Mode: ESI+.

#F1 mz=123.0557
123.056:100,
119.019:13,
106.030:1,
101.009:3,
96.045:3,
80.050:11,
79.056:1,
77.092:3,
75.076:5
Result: The ion is C6H7N2O+. Elutes at 102 s.

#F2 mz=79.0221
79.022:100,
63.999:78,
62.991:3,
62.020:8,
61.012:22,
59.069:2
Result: Tentative composition C2H7OS+. Elutes at 103 s.
Assigned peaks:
61.012: C2H5S+
79.022: C2H7OS+ precursor
Ranked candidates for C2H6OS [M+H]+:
Dimethyl sulfoxide, C[S+](C)[O-] (0.41)
2-Mercaptoethanol, OCCS (0.04)
none of these (0.55)

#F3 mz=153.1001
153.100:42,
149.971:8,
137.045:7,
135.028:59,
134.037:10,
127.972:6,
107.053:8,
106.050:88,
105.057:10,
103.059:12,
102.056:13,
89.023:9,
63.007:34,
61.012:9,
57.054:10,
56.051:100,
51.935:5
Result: Tentative composition C6H14N2NaO+. This ion alone may not settle the call. Elutes at 105 s.

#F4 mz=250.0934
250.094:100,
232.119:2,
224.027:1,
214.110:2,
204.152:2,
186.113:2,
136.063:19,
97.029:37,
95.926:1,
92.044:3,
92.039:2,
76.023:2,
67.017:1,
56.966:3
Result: Tentative composition C10H12N5O3+. Likely class: Purine nucleosides. Possibly formed in the source. Elutes at 106 s.
Assigned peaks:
97.029: C5H5O2+
136.063: C5H6N5+
250.094: C10H12N5O3+ precursor

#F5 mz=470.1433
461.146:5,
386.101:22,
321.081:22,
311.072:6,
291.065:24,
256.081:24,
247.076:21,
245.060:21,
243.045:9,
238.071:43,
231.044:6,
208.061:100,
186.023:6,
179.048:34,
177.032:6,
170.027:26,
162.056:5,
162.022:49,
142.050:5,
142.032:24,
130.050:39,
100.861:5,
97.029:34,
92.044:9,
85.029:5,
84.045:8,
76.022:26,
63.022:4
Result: Ion C16H28N3O11S+, likely [M+H]+ of C16H27N3O11S; structure open. Likely class: Carboxylic acids and derivatives. Elutes at 107 s.
Assigned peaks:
76.022: C2H6NS+
84.045: C4H6NO+
85.029: C4H5O2+
97.029: C5H5O2+
130.050: C5H8NO3+
142.032: C6H8NOS+
142.050: C6H8NO3+
162.022: C5H8NO3S+
162.056: C9H8NO2+
170.027: C7H8NO2S+
186.023: C7H8NO3S+
208.061: C10H10NO4+
231.044: C8H11N2O4S+
238.071: C11H12NO5+
243.045: C9H11N2O4S+
245.060: C9H13N2O4S+
247.076: C9H15N2O4S+
Ranked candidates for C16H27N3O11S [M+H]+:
O=C(O)CNC(=O)C(CS)NC(=O)CCC(NCC(=O)C(O)C(O)C(O)CO)C(=O)O (in silico) (0.07)
O=CC(NC(CCC(=O)NC(CS)C(=O)NCC(=O)O)C(=O)O)C(O)C(O)C(O)CO (in silico) (0.06)
none of these (0.87)

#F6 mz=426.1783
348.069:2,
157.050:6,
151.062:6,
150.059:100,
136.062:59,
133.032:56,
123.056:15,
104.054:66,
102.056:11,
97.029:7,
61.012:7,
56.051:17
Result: Low-mass fragments fit 102.056 C4H8NO2+, 97.029 C5H5O2+, 56.051 C3H6N+. No formula scored well. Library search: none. Elutes at 107 s.

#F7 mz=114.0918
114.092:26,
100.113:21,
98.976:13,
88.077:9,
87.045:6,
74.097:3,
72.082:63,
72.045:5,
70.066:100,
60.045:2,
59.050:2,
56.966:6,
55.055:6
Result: Ion C6H12NO+, likely [M+H]+ of C6H11NO; structure open. Elutes at 108 s.
Assigned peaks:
55.055: C4H7+
70.066: C4H8N+
72.045: C3H6NO+
72.082: C4H10N+
88.077: C4H10NO+
114.092: C6H12NO+ precursor

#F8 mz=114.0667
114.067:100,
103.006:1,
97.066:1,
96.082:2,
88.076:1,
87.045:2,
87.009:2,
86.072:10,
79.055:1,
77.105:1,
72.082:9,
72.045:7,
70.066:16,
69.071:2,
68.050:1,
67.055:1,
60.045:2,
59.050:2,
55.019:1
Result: The ion is C4H8N3O+. Elutes at 110 s.

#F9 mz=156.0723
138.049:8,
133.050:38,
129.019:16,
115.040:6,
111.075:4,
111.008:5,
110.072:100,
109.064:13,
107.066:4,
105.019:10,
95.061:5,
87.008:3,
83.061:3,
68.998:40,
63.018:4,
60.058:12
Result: Low-mass fragments fit 95.061 C5H7N2+. No formula scored well. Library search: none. Elutes at 110 s.

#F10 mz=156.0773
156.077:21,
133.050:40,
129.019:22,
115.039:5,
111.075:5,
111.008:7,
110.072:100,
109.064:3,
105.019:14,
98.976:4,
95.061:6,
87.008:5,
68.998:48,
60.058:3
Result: [M+H]+ of C6H9N3O2, probably histidine, NC(Cc1c[nH]cn1)C(=O)O. Likely class: Carboxylic acids and derivatives. Elutes at 113 s.
Assigned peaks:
68.998: C3HO2+
95.061: C5H7N2+
110.072: C5H8N3+ histidine immonium
156.077: C6H10N3O2+ precursor
Ranked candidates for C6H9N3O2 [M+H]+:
histidine, NC(Cc1c[nH]cn1)C(=O)O (0.85)
[2-amino-2-(1H-imidazol-5-yl)ethyl] formate, NC(COC=O)c1cnc[nH]1 (0.04)
none of these (0.11)

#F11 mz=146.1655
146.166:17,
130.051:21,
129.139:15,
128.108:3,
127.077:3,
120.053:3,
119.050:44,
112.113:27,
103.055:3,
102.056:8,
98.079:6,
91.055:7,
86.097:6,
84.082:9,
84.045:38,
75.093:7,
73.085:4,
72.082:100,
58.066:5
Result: Tentatively spermidine, NCCCCNCCCN (C7H19N3, [M+H]+). Elutes at 115 s.

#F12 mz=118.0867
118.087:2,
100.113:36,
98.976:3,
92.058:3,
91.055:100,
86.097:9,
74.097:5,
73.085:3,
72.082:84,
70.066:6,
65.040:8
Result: The ion is C5H12NO2+. Elutes at 116 s.

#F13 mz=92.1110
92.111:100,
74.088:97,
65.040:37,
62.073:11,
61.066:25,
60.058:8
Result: No formula scored well. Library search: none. Elutes at 118 s.

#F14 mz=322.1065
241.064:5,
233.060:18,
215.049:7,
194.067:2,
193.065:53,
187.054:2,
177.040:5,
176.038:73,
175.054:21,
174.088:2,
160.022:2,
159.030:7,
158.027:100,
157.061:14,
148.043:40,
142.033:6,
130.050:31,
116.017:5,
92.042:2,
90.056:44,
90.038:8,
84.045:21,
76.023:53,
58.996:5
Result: Tentatively homoglutathione, NC(CCC(=O)NC(CS)C(=O)NCCC(=O)O)C(=O)O (C11H19N3O6S, [M+H]+). Elutes at 118 s.
Assigned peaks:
58.996: C2H3S+
76.023: C2H6NS+
84.045: C4H6NO+
90.038: C3H8NS+
90.056: C3H8NO2+
116.017: C4H6NOS+
130.050: C5H8NO3+
142.033: C6H8NOS+
148.043: C5H10NO2S+
157.061: C6H9N2O3+
158.027: C6H8NO2S+
175.054: C6H11N2O2S+
176.038: C6H10NO3S+
193.065: C6H13N2O3S+
215.049: C8H11N2O3S+
233.060: C8H13N2O4S+
241.064: C10H13N2O3S+
Ranked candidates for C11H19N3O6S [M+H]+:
homoglutathione, NC(CCC(=O)NC(CS)C(=O)NCCC(=O)O)C(=O)O (0.51)
none of these (0.49)

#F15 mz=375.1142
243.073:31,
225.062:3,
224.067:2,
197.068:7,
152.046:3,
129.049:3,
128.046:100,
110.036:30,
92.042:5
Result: [M+H]+ of C13H18N4O9, probably Nc1c(C(=O)NC(CC(=O)O)C(=O)O)ncn1C1OC(CO)C(O)C1O. Likely class: Purine nucleosides. Elutes at 119 s.
Assigned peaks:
110.036: C4H4N3O+
128.046: C4H6N3O2+
243.073: C8H11N4O5+ (piece *n1cnc(C(=O)NC(CC(=O)O)C(=O)O)c1N)
Ranked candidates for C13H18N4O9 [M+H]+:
Nc1c(C(=O)NC(CC(=O)O)C(=O)O)ncn1C1OC(CO)C(O)C1O (0.74)
none of these (0.26)

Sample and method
Source: Homo sapiens
Acquired on: Q Exactive
Sample: material: cultured cells
Study: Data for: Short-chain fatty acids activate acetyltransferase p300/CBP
